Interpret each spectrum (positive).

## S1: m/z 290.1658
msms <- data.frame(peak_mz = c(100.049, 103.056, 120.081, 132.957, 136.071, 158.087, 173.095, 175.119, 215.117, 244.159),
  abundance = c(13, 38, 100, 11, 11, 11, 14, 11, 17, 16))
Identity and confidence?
Candidate ion formulas, none certain: C16H21FN3O+ (40% of fragment height). The first would be C16H20FN3O as [M+H]+. Under C16H21FN3O+: assigned ions: 215.117 C13H15N2O+, 120.081 C8H10N+, 103.056 C5H8FO+. Elutes at 96 s.

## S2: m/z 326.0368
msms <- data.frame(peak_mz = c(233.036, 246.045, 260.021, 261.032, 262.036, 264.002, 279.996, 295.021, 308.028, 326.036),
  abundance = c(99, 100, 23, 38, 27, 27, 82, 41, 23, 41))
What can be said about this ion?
[M+H]+ of C11H11N5O3S2, probably Urothion, CSc1c(C(O)CO)sc2nc3nc(N)[nH]c(=O)c3nc12. Elutes at 97 s.
Ranked candidates for C11H11N5O3S2 [M+H]+: Urothion, CSc1c(C(O)CO)sc2nc3nc(N)[nH]c(=O)c3nc12 0.75; something else 0.25
Peak formulas, by exact mass: 326.036 C11H12N5O3S2+ precursor; 308.028 C11H10N5O2S2+; 295.021 C10H9N5O2S2+•; 279.996 C9H6N5O2S2+; 264.002 C9H6N5OS2+; 261.032 C10H7N5O2S+•; 246.045 C10H8N5OS+; 233.036 C9H7N5OS+•

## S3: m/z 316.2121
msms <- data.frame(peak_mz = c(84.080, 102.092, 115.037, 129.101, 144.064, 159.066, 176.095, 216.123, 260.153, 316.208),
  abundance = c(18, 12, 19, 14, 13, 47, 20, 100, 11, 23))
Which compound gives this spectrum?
Tentative composition C16H30NO5+. Elutes at 99 s.
Ranked candidates for C16H29NO5 [M+H]+: COC(=O)CCC(=O)OCCN1C(C)(C)CC(O)CC1(C)C 0.23; C=C(CC(=O)OC)OOCCN1C(C)(C)CC(O)CC1(C)C 0.12; COC(=O)CCC(=O)OCCN1C(C)(C)CCC(O)C1(C)C 0.04; something else 0.61
Peak formulas, by exact mass: 216.123 C10H18NO4+; 159.066 C7H11O4+; 102.092 C5H12NO+; 84.080 C5H10N+

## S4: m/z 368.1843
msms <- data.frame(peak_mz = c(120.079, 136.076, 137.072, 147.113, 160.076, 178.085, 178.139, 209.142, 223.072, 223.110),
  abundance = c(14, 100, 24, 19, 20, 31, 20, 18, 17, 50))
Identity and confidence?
Tentative composition C22H26NO4+. Elutes at 101 s.

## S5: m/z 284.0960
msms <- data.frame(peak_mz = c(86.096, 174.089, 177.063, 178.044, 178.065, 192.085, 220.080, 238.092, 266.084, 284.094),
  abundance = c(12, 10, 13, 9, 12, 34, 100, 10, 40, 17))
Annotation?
Ion C13H18NO4S+, likely [M+H]+ of C13H17NO4S; structure open. Elutes at 107 s.
Peak formulas, by exact mass: 284.094 C13H18NO4S+ precursor; 266.084 C13H16NO3S+; 220.080 C12H14NOS+; 192.085 C11H14NS+; 178.065 C13H8N+; 86.096 C5H12N+

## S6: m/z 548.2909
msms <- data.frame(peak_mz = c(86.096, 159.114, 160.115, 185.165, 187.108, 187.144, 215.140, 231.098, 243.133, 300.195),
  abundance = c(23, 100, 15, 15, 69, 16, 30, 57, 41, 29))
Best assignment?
Ion C23H42N5O10+, likely [M+H]+ of C23H41N5O10; structure open. This scan alone may not settle the call. Elutes at 109 s.
Ranked candidates for C23H41N5O10 [M+H]+: CC(C)CC(NC(=O)C(NC(=O)C(N)CO)C(C)C)C(=O)NC(CCC(=O)O)C(=O)NC(C(=O)O)C(C)O (in silico) 0.11; something else 0.89
Peak formulas, by exact mass: 231.098 C9H15N2O5+; 215.140 C10H19N2O3+; 187.144 C9H19N2O2+; 187.108 C8H15N2O3+; 185.165 C10H21N2O+; 159.114 C7H15N2O2+; 86.096 C5H12N+

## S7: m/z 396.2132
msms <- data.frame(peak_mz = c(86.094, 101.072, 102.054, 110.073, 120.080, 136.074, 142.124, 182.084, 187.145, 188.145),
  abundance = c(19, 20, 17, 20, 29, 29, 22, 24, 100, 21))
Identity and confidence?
Ion C19H30N3O6+, likely [M+H]+ of C19H29N3O6; structure open. This scan alone may not settle the call. Elutes at 110 s.
Ranked candidates for C19H29N3O6 [M+H]+: Thr-Ile-Tyr, CCC(C)C(NC(=O)C(N)C(C)O)C(=O)NC(Cc1ccc(O)cc1)C(=O)O 0.17; Thr-Leu-Tyr, CC(C)CC(NC(=O)C(N)C(C)O)C(=O)NC(Cc1ccc(O)cc1)C(=O)O 0.14; Leu-Thr-Tyr, CC(C)CC(N)C(=O)NC(C(=O)NC(Cc1ccc(O)cc1)C(=O)O)C(C)O 0.04; something else 0.65
Peak formulas, by exact mass: 188.145 C13H18N+; 187.145 C9H19N2O2+; 182.084 C12H10N2+•; 120.080 C8H10N+; 101.072 C4H9N2O+

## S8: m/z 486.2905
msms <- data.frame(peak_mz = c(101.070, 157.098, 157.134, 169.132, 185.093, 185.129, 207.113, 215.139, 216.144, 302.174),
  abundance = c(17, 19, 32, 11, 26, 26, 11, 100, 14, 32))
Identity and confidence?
Ion C22H40N5O7+, likely [M+H]+ of C22H39N5O7; structure open. Class: Polypeptides. This scan alone may not settle the call. Elutes at 111 s.
Ranked candidates for C22H39N5O7 [M+H]+: CC(C)CC(N)C(=O)NC(C)C(=O)NC(CO)C(=O)N1CCCC1C(=O)NC(C(=O)O)C(C)C (in silico) 0.08; CC(C)CC(NC(=O)C(C)N)C(=O)NC(CO)C(=O)N1CCCC1C(=O)NC(C(=O)O)C(C)C (in silico) 0.03; something else 0.89
Peak formulas, by exact mass: 215.139 C10H19N2O3+; 207.113 C11H15N2O2+; 185.129 C9H17N2O2+; 185.093 C8H13N2O3+; 157.134 C8H17N2O+; 157.098 C7H13N2O2+

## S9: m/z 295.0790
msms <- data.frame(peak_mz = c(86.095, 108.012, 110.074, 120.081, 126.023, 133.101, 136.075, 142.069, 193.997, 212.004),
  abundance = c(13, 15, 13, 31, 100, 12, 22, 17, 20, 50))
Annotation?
Ion C10H19N2O4S2+, likely [M+H]+ of C10H18N2O4S2; structure open. This scan alone may not settle the call. Elutes at 112 s.
Ranked candidates for C10H18N2O4S2 [M+H]+: CCC(C)C1=NC(C(=O)NCCS(=O)(=O)O)CS1 0.30; something else 0.70
Peak formulas, by exact mass: 212.004 C5H10NO4S2+; 193.997 C8H6N2S2+•; 142.069 C7H12NS+; 133.101 C10H13+; 126.023 C2H8NO3S+; 120.081 C8H10N+; 108.012 C2H6NO2S+

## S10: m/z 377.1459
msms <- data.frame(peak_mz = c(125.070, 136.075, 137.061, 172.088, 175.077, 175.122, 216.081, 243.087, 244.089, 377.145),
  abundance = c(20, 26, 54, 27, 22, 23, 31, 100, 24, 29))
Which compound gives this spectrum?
Tentatively Riboflavin, Cc1cc2nc3c(=O)[nH]c(=O)nc-3n(CC(O)C(O)C(O)CO)c2cc1C (C17H20N4O6, [M+H]+). Elutes at 112 s.
Ranked candidates for C17H20N4O6 [M+H]+: Riboflavin, Cc1cc2nc3c(=O)[nH]c(=O)nc-3n(CC(O)C(O)C(O)CO)c2cc1C 0.58; Cc1ccc2c(nc3c(=O)[nH]c(=O)nc-3n2CC(O)C(O)C(O)CO)c1C 0.07; something else 0.35
Peak formulas, by exact mass: 377.145 C17H21N4O6+ precursor; 216.081 C16H10N+; 172.088 C10H10N3+; 136.075 C8H10NO+; 125.070 C6H9N2O+

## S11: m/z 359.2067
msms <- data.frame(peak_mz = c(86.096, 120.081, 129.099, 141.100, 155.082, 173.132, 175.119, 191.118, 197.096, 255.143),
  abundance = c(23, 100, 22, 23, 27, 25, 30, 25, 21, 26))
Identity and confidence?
By mass alone: 120.081 C8H10N+, 86.096 C5H12N+. Possible markers: 120.081 (phenylalanine immonium), 86.096 (leucine or isoleucine immonium). Elutes at 114 s.

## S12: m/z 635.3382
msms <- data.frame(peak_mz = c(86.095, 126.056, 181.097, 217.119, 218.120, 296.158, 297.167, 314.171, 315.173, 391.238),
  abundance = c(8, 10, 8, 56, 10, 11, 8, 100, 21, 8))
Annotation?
Ion C30H47N6O9+, likely [M+H]+ of C30H46N6O9; structure open. Elutes at 115 s.
Ranked candidates for C30H46N6O9 [M+H]+: CC(C)CC(NC(=O)C1CCCN1C(=O)C1CCC(=O)N1)C(=O)N1CCCC1C(=O)N1CCCC1C(=O)NC(C(=O)O)C(C)O (in silico) 0.13; CCC(C)C(NC(=O)C1CCCN1C(=O)C1CCC(=O)N1)C(=O)N1CCCC1C(=O)N1CCCC1C(=O)NC(C(=O)O)C(C)O (in silico) 0.03; something else 0.84
Peak formulas, by exact mass: 391.238 C25H31N2O2+; 314.171 C14H24N3O5+; 296.158 C9H22N5O6+; 181.097 C9H13N2O2+; 126.056 C6H8NO2+

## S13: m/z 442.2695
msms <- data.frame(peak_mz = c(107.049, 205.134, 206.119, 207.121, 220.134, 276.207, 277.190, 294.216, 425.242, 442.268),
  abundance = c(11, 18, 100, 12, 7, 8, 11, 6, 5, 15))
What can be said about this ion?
Ion C25H36N3O4+, likely [M+H]+ of C25H35N3O4; structure open. Elutes at 116 s.
Ranked candidates for C25H35N3O4 [M+H]+: NCCCCN(CCCNC(=O)CCc1ccc(O)cc1)C(=O)CCc1ccc(O)cc1 (in silico) 0.11; O=C(CCc1ccc(O)cc1)NCCCCNCCCNC(=O)CCc1ccc(O)cc1 (in silico) 0.05; something else 0.84
Peak formulas, by exact mass: 442.268 C25H36N3O4+ precursor; 425.242 C25H33N2O4+; 294.216 C16H28N3O2+; 277.190 C16H25N2O2+; 276.207 C16H26N3O+; 220.134 C13H18NO2+; 206.119 C12H16NO2+; 205.134 C12H17N2O+; 107.049 C7H7O+

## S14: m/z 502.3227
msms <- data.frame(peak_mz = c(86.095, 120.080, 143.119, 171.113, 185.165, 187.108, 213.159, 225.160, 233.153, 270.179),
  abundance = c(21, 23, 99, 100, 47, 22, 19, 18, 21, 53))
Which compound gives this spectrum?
Tentative composition C23H44N5O7+. This scan alone may not settle the call. Elutes at 116 s.
Peak formulas, by exact mass: 270.179 C8H24N5O5+; 225.160 C12H21N2O2+; 187.108 C8H15N2O3+; 185.165 C10H21N2O+; 171.113 C8H15N2O2+; 143.119 C7H15N2O+

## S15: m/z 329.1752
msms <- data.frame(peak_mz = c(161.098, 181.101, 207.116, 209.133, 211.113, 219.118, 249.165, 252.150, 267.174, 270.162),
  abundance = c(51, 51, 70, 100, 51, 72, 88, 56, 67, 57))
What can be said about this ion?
Composition C20H25O4+; not identified further. This scan alone may not settle the call. Elutes at 119 s.
Peak formulas, by exact mass: 270.162 C18H22O2+•; 267.174 C19H23O+; 252.150 C18H20O+•; 249.165 C19H21+; 219.118 C17H15+; 211.113 C15H15O+; 209.133 C16H17+; 207.116 C16H15+; 181.101 C14H13+

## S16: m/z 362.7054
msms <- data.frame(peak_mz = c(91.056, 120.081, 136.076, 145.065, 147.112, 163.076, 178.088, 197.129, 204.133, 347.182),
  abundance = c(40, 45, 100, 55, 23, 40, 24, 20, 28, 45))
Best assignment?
By mass alone: 147.112 C6H15N2O2+, 120.081 C8H10N+. Possible markers: 120.081 (phenylalanine immonium). Elutes at 120 s.

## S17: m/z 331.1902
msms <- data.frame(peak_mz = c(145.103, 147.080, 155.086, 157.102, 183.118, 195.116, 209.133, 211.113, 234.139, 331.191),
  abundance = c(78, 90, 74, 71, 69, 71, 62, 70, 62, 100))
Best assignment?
Ion C20H27O4+, likely [M+H]+ of C20H26O4; structure open. Elutes at 121 s.
Peak formulas, by exact mass: 331.191 C20H27O4+ precursor; 234.139 C18H18+•; 211.113 C15H15O+; 209.133 C16H17+; 195.116 C15H15+; 183.118 C14H15+; 157.102 C12H13+; 155.086 C12H11+; 147.080 C10H11O+; 145.103 C11H13+

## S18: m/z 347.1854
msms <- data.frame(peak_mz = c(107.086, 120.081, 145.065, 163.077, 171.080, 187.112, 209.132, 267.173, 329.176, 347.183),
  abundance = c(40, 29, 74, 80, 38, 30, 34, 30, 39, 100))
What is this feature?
Mass differences fit H2O to 329.176. By mass alone: 120.081 C8H10N+, 107.086 C8H11+. Possible markers: 120.081 (phenylalanine immonium). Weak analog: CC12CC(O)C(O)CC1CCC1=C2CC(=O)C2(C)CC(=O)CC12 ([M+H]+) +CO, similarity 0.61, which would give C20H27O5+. Elutes at 121 s.

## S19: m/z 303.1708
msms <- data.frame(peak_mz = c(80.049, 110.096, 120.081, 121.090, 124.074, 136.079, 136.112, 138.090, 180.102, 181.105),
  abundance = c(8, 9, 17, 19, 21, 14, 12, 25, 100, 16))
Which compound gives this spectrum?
Ion C17H23N2O3+, likely [M+H]+ of C17H22N2O3; structure open. This scan alone may not settle the call. Elutes at 123 s.
Peak formulas, by exact mass: 180.102 C10H14NO2+; 136.112 C9H14N+; 120.081 C8H10N+; 110.096 C7H12N+; 80.049 C5H6N+

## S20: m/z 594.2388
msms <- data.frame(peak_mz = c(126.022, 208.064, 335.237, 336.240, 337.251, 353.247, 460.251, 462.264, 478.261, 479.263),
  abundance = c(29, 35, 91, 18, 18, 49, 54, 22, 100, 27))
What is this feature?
Ion C26H44NO10S2+, likely [M+H]+ of C26H43NO10S2; structure open. Class: Steroids and steroid derivatives. Elutes at 123 s.
Ranked candidates for C26H43NO10S2 [M+H]+: CC(CCC(=O)NCCS(=O)(=O)O)C1CCC2C3C(=O)CC4CC(OS(=O)(=O)O)CCC4(C)C3CC(O)C12C (in silico) 0.04; CC(CCC(=O)NCCS(=O)(=O)O)C1CCC2C3C(OS(=O)(=O)O)CC4CC(=O)CCC4(C)C3CC(O)C12C (in silico) 0.03; CC(CCC(=O)NCCS(=O)(=O)O)C1CCC2C3C(O)CC4CC(=O)CCC4(C)C3CC(OS(=O)(=O)O)C12C (in silico) 0.03; something else 0.90
Peak formulas, by exact mass: 460.251 C23H40O7S+•; 353.247 C24H33O2+; 335.237 C24H31O+; 208.064 C7H14NO4S+; 126.022 C2H8NO3S+

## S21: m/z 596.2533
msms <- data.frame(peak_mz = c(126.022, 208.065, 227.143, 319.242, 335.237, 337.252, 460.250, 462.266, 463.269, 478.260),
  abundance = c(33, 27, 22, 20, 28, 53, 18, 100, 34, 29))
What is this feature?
[M+H]+ of C26H45NO10S2; a weak lead is 3-Sulfocholyltaurine, CC(CCC(=O)NCCS(=O)(=O)O)C1CCC2C3C(O)CC4CC(OS(=O)(=O)O)CCC4(C)C3CC(O)C12C or something close to it. Elutes at 124 s.
Ranked candidates for C26H45NO10S2 [M+H]+: 3-Sulfocholyltaurine, CC(CCC(=O)NCCS(=O)(=O)O)C1CCC2C3C(O)CC4CC(OS(=O)(=O)O)CCC4(C)C3CC(O)C12C 0.40; CC(CCC(=O)NCCS(=O)(=O)O)C1CCC2C3C(OS(=O)(=O)O)CC4CC(O)CCC4(C)C3CC(O)C12C 0.13; CC(CCC(=O)NCCS(=O)(=O)O)C1CCC2C3C(OS(=O)(=O)O)C(O)C4CC(O)CCC4(C)C3CCC12C 0.06; something else 0.41
Peak formulas, by exact mass: 460.250 C23H40O7S+•; 337.252 C24H33O+; 335.237 C24H31O+; 319.242 C24H31+; 227.143 C16H19O+; 208.065 C7H14NO4S+; 126.022 C2H8NO3S+

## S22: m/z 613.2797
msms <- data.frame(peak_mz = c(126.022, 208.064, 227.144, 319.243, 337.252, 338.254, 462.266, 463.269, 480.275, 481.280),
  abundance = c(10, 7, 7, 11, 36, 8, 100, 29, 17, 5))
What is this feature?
[M+NH4]+ of C26H45NO10S2; a weak lead is 3-Sulfocholyltaurine, CC(CCC(=O)NCCS(=O)(=O)O)C1CCC2C3C(O)CC4CC(OS(=O)(=O)O)CCC4(C)C3CC(O)C12C or something close to it. Elutes at 125 s.
Ranked candidates for C26H45NO10S2 [M+NH4]+: 3-Sulfocholyltaurine, CC(CCC(=O)NCCS(=O)(=O)O)C1CCC2C3C(O)CC4CC(OS(=O)(=O)O)CCC4(C)C3CC(O)C12C 0.28; CC(CCC(=O)NCCS(=O)(=O)O)C1CCC2C3C(OS(=O)(=O)O)CC4CC(O)CCC4(C)C3CC(O)C12C 0.14; CC(CCC(=O)NCCS(=O)(=O)O)C1CCC2C3C(O)CC4CC(O)CCC4(C)C3CC(OS(=O)(=O)O)C12C (in silico) 0.03; something else 0.55
Peak formulas, by exact mass: 227.144 C16H19O+; 208.064 C7H14NO4S+; 126.022 C2H8NO3S+

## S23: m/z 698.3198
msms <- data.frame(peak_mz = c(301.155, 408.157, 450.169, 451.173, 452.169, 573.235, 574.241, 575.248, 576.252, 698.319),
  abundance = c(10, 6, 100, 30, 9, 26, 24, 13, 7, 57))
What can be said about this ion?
Ion C35H48N5O8S+, likely [M+H]+ of C35H47N5O8S; structure open. Elutes at 129 s.
Ranked candidates for C35H47N5O8S [M+H]+: C=CC1=C(C)C(Cc2[nH]c(Cc3[nH]c(CC4NC(=O)C(CC)=C4C)c(C)c3CCC(=O)O)c(CCC(=O)NCCS(=O)(=O)O)c2C)NC1=O (in silico) 0.15; something else 0.85
Peak formulas, by exact mass: 698.319 C35H48N5O8S+ precursor; 452.169 C25H26NO7+

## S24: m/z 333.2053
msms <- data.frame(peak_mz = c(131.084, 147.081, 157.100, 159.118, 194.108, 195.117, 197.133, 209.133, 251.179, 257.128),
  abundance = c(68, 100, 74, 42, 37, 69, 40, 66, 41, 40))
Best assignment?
Tentatively CC(C)(O)c1ccc2c(c1)C(O)CC1C(C)(C(=O)O)CCCC21C (C20H28O4, [M+H]+). Elutes at 130 s.

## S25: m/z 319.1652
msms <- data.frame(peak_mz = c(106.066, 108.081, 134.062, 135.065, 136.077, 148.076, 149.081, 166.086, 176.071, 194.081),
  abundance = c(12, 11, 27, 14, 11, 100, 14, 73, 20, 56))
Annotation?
Ion C17H23N2O4+, likely [M+H]+ of C17H22N2O4; structure open. Elutes at 131 s.
Peak formulas, by exact mass: 194.081 C10H12NO3+; 176.071 C10H10NO2+; 166.086 C9H12NO2+; 148.076 C9H10NO+; 135.065 C5H11O4+; 108.081 C7H10N+; 106.066 C7H8N+

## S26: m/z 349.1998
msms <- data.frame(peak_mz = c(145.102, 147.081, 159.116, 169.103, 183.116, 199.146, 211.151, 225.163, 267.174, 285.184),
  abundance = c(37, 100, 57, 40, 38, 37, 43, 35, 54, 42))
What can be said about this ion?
Ion C20H29O5+, likely [M+H]+ of C20H28O5; structure open. Elutes at 131 s.
Ranked candidates for C20H28O5 [M+H]+: CC1C(O)CC23COC(=O)C2=CCCC3C1(C)CCC1COC(=O)C1 0.20; something else 0.80
Peak formulas, by exact mass: 285.184 C19H25O2+; 267.174 C19H23O+; 225.163 C17H21+; 183.116 C14H15+; 169.103 C13H13+; 159.116 C12H15+; 147.081 C10H11O+; 145.102 C11H13+

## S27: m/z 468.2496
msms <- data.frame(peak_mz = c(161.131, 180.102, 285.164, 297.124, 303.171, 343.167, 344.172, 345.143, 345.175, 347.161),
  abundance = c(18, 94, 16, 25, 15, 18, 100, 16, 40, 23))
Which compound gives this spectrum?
Candidate ion formulas, none certain: C26H34N3O5+ (88% of fragment height). Elutes at 132 s.

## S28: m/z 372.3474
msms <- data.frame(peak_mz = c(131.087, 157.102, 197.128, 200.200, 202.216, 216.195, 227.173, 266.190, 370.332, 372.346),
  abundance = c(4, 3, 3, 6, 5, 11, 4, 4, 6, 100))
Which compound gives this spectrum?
Composition C22H46NO3+; not identified further. This scan alone may not settle the call. Elutes at 133 s.

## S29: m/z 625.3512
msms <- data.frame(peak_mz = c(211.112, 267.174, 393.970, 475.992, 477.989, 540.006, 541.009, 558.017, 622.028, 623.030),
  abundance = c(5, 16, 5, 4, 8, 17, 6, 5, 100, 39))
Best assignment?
Tentative composition C40H49O6+. This scan alone may not settle the call. Some main peaks are unassigned, so the spectrum may be mixed. Elutes at 134 s.

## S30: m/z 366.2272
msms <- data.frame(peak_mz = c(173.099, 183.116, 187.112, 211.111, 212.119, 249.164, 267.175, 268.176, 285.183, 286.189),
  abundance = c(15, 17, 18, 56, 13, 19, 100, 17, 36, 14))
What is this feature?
Tentative composition C20H32NO5+. This scan alone may not settle the call. Elutes at 135 s.

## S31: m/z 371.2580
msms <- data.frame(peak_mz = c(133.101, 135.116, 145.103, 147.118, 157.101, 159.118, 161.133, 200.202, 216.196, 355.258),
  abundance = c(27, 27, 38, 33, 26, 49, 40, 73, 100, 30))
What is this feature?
Composition C24H35O3+; not identified further. This scan alone may not settle the call. Elutes at 136 s.

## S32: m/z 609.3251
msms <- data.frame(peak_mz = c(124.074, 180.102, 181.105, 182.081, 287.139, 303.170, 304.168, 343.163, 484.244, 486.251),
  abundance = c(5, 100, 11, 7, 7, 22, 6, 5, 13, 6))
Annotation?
Ion C33H45N4O7+, likely [M+H]+ of C33H44N4O7; structure open. Class: Tetrapyrroles and derivatives. Elutes at 141 s.
Ranked candidates for C33H44N4O7 [M+H]+: CCC1=C(C)C(Cc2[nH]c(Cc3[nH]c(CC4NC(=O)C(C)=C4CCO)c(C)c3CCC(=O)O)c(CCC(=O)O)c2C)NC1=O 0.30; CC=C1C(=O)NC(Cc2[nH]c(Cc3[nH]c(=CC4NC(=O)C(C)C4CC)c(=CO)c3CCC(=O)O)c(CCC(=O)O)c2C)C1C 0.04; CCC1C(=O)NC(Cc2[nH]c(Cc3[nH]c(C=C4NC(=O)C(C)C4CC)c(C)c3CCC(=O)O)c(CCC(=O)O)c2C)C1=CO 0.04; something else 0.62
Peak formulas, by exact mass: 486.251 C27H36NO7+; 484.244 C26H34N3O6+; 343.163 C14H23N4O6+; 303.170 C17H23N2O3+; 287.139 C16H19N2O3+; 182.081 C9H12NO3+; 180.102 C10H14NO2+

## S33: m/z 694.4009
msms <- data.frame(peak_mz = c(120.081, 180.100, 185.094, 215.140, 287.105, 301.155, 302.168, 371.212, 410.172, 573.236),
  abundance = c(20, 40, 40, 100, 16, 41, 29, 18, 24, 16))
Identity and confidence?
By mass alone: 120.081 C8H10N+. Possible markers: 120.081 (phenylalanine immonium). Elutes at 142 s.

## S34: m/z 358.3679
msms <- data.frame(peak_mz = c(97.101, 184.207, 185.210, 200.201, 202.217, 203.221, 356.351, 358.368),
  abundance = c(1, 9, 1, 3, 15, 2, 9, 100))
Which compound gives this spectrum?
Ion C22H48NO2+, likely [M]+ of C22H48NO2; structure open. Elutes at 143 s.
Ranked candidates for C22H48NO2 [M]+: C[N+](C)(CCCCCCCCCCO)CCCCCCCCCCO (in silico) 0.19; something else 0.81
Peak formulas, by exact mass: 358.368 C22H48NO2+ precursor; 202.217 C12H28NO+; 200.201 C12H26NO+; 184.207 C12H26N+; 97.101 C7H13+

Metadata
Source: Mus musculus
MS platform: impact
Genotype: ApoE knockout
Material: feces
Study: ApoE-Knockout Mice Hypoxia Antibiotics
MassIVE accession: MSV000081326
